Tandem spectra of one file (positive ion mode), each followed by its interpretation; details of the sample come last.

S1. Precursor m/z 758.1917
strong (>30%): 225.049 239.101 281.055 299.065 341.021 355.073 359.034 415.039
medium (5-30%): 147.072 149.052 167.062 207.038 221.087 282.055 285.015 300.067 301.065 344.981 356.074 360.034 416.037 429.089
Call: Reads as siloxane background ion. A better scan would help confirm this. Retention time: 721 s.

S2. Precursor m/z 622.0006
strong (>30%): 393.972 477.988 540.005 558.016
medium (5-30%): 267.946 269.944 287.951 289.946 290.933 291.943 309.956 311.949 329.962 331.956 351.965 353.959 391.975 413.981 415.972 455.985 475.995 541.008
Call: Reads as inorganic or metal-containing ion. A better scan would help confirm this. Retention time: 803 s.

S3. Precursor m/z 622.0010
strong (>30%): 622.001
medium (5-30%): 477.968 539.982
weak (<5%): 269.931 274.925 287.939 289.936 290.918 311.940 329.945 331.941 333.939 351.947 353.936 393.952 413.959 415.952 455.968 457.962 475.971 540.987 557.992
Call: Reads as inorganic or metal-containing ion. Retention time: 838 s.

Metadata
Sample origin: Xanthomonas retroflexus and Paenibacillus amylolyticus
Instrument: microTOF LC
Preparation in this study: Agar plugs extracted with methanol, butanol and ethyl acetate, pooled, dried and redissolved in 20% methanol. Kinetex C18 column, water/acetonitrile with formic acid gradient, micrOTOF-Q II, positive ESI, data-dependent MS/MS.
Treatment: co-culture interaction zone
Extract: pooled methanol, butanol and ethyl acetate
Medium: 50% tryptic soy agar
Time: 48 h
Dataset: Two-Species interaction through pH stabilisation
